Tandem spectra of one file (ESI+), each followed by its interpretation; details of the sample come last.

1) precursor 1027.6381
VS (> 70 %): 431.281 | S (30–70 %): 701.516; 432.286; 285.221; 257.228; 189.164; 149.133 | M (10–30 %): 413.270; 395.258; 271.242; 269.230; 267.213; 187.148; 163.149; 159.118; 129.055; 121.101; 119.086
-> Low-mass fragments fit 163.149 C12H19+, 149.133 C11H17+, 129.055 C6H9O3+, 121.101 C9H13+, 119.086 C9H11+. Observed at 354 s.

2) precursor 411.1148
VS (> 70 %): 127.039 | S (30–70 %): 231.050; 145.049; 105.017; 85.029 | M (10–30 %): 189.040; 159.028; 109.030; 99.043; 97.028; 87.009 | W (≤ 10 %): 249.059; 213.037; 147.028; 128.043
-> Tentative composition C15H23O13+. Observed at 341 s.
Possible structures for C15H24O14 [M+H-H2O]+ (probability): 0.11 O=C(O)CC(=O)OCC1OC(OC2C(CO)OC(O)C(O)C2O)C(O)C(O)C1O (in silico); 0.06 O=C(O)CC(=O)OCC1OC(OCC2OC(O)C(O)C(O)C2O)C(O)C(O)C1O (in silico); 0.83 not listed
Peaks: m/z 249.059 C9H13O8+; m/z 231.050 C9H11O7+; m/z 189.040 C7H9O6+; m/z 159.028 C6H7O5+; m/z 147.028 C5H7O5+; m/z 145.049 C6H9O4+; m/z 127.039 C6H7O3+; m/z 99.043 C5H7O2+; m/z 97.028 C5H5O2+; m/z 85.029 C4H5O2+

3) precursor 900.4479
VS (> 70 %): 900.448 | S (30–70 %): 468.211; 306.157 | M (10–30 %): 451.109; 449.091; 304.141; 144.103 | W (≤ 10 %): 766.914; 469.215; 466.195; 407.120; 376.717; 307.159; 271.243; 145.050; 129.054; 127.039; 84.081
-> Low-mass fragments fit 144.103 C7H14NO2+, 84.081 C5H10N+. Commonly read as 84.081 (lysine or pipecolate immonium), though other structures fit. Observed at 324 s.

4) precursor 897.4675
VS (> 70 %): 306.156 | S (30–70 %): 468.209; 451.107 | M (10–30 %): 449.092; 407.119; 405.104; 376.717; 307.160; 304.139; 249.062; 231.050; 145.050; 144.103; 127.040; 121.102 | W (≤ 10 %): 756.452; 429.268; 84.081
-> Low-mass fragments fit 144.103 C7H14NO2+, 127.040 C6H7O3+, 121.102 C9H13+, 84.081 C5H10N+. Observed at 326 s.

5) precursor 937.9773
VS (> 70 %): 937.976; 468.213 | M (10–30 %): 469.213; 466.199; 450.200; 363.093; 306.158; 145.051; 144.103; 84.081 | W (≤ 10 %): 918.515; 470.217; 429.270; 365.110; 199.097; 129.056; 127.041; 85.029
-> Low-mass fragments fit 85.029 C4H5O2+, 84.081 C5H10N+. Observed at 315 s.

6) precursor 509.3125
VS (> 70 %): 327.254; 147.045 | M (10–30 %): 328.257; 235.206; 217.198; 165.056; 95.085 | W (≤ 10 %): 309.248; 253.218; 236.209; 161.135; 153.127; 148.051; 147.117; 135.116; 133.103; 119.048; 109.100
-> Tentative composition C28H45O8+. Another ion of the same compound would help confirm this. Observed at 370 s.
Peaks: m/z 327.254 C19H35O4+; m/z 235.206 C16H27O+; m/z 153.127 C10H17O+; m/z 147.117 C11H15+; m/z 147.045 C9H7O2+; m/z 95.085 C7H11+

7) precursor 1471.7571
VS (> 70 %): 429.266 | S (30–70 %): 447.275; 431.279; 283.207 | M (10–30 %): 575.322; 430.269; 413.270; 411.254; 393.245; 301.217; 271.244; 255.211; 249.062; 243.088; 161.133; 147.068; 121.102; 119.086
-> Low-mass fragments fit 161.133 C12H17+, 121.102 C9H13+, 119.086 C9H11+. Observed at 351 s.

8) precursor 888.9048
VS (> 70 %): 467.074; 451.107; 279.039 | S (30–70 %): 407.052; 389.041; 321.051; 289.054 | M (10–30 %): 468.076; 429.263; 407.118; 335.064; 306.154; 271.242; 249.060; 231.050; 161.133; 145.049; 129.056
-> Low-mass fragments fit 161.133 C12H17+. Observed at 340 s.

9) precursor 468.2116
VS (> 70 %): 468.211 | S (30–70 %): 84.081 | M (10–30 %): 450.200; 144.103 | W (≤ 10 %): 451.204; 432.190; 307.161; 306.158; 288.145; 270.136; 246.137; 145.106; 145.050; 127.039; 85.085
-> Mass differences fit H2O to 450.200, 2 H2O to 432.190, C6H10O5 to 306.158. Low-mass fragments fit 144.103 C7H14NO2+, 84.081 C5H10N+. Commonly read as 84.081 (lysine or pipecolate immonium), though other structures fit. Ranked ion formulas (unconfirmed): C23H31N3NaO6+ 0.25. Observed at 316 s.

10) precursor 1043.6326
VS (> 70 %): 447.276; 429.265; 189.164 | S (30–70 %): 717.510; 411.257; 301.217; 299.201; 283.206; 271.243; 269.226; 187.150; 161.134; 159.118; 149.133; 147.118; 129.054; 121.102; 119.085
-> Low-mass fragments fit 149.133 C11H17+, 147.118 C11H15+, 121.102 C9H13+, 119.085 C9H11+. Observed at 340 s.

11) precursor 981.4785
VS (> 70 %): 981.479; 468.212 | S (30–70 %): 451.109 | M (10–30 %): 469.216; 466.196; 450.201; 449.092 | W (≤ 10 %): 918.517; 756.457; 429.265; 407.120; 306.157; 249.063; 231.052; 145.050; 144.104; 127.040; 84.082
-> Low-mass fragments fit 127.040 C6H7O3+, 84.082 C5H10N+. Observed at 317 s.

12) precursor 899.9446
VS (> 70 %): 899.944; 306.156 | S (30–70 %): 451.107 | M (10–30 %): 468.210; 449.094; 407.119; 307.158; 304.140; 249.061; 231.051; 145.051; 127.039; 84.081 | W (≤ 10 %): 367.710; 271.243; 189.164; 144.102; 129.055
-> Low-mass fragments fit 129.055 C6H9O3+, 84.081 C5H10N+. Observed at 326 s.

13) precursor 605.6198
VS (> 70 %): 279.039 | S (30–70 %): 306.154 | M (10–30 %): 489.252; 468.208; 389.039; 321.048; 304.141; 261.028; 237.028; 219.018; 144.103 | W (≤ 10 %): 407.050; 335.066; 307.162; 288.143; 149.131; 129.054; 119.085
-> Low-mass fragments fit 119.085 C9H11+. Observed at 333 s.

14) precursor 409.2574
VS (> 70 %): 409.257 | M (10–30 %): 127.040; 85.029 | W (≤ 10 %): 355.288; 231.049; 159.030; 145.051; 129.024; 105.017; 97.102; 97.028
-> Low-mass fragments fit 127.040 C6H7O3+, 85.029 C4H5O2+. Observed at 334 s.

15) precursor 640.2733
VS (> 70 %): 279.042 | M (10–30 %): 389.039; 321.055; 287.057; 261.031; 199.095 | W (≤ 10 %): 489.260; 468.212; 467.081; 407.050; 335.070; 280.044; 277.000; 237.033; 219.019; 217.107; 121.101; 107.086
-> Low-mass fragments fit 121.101 C9H13+, 107.086 C8H11+. Observed at 315 s.

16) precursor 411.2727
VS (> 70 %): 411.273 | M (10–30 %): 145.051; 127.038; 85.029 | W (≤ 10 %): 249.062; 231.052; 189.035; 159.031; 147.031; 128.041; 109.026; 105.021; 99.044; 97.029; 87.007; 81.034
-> Low-mass fragments fit 99.044 C5H7O2+, 97.029 C5H5O2+, 85.029 C4H5O2+, 81.034 C5H5O+. Observed at 342 s.

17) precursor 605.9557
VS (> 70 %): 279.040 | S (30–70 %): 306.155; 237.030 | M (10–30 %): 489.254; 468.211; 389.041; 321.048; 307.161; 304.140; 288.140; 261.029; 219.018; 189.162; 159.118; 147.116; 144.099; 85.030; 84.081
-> Low-mass fragments fit 147.116 C11H15+, 84.081 C5H10N+. Commonly read as 84.081 (lysine or pipecolate immonium), though other structures fit. Observed at 334 s.

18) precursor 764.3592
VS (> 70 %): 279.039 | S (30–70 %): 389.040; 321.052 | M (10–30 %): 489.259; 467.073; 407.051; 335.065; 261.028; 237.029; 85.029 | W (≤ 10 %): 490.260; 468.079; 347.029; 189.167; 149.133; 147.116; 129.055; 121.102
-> Low-mass fragments fit 149.133 C11H17+, 147.116 C11H15+, 121.102 C9H13+, 85.029 C4H5O2+. Observed at 361 s.

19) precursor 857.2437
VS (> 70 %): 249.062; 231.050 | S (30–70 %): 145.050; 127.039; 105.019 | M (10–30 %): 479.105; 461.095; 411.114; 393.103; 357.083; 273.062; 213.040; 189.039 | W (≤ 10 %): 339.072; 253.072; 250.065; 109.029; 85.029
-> Low-mass fragments fit 127.039 C6H7O3+, 105.019 C3H5O4+, 85.029 C4H5O2+. Observed at 329 s.

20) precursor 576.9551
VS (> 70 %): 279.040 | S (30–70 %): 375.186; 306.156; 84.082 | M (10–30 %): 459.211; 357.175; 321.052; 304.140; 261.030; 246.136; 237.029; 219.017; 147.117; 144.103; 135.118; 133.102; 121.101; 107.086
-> Low-mass fragments fit 147.117 C11H15+, 144.103 C7H14NO2+, 133.102 C10H13+, 121.101 C9H13+, 107.086 C8H11+, 84.082 C5H10N+. Commonly read as 84.082 (lysine or pipecolate immonium), though other structures fit. Observed at 323 s.

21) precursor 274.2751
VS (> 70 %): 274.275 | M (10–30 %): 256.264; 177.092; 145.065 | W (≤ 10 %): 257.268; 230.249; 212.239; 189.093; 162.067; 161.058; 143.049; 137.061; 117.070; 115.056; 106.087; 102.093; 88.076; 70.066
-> Composition C16H36NO2+; not identified further. Observed at 345 s.

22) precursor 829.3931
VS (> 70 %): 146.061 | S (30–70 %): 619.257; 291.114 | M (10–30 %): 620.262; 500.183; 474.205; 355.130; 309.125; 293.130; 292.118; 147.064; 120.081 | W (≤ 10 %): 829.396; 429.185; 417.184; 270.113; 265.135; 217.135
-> Low-mass fragments fit 120.081 C8H10N+. Observed at 362 s.

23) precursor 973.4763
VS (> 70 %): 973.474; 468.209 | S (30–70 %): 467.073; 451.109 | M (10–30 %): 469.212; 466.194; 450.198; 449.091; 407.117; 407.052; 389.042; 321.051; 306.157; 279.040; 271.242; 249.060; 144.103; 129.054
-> Low-mass fragments fit 144.103 C7H14NO2+. Observed at 330 s.

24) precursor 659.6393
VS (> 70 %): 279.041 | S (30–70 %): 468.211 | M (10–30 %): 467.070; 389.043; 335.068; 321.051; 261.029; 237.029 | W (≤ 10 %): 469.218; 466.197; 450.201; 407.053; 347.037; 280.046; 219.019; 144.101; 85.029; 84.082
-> Low-mass fragments fit 85.029 C4H5O2+. Observed at 318 s.

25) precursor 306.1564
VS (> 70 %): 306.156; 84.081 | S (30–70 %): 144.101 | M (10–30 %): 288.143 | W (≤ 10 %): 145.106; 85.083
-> Ranked ion formulas (unconfirmed): C13H24NO7+ 0.71; C14H28NO2S2+ 0.14. The first would be C13H23NO7 as [M+H]+. If C13H24NO7+: fragments: 288.143 C13H22NO6+, 144.101 C7H14NO2+, 84.081 C5H10N+. Observed at 326 s.

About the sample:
Source given for the study: food metagenome
MS platform: maXis
Material: pepperonchini
Method: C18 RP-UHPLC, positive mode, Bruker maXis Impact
Extract: ethanol
Setting: food
Food type: Pepper_hot_chili_raw
Title: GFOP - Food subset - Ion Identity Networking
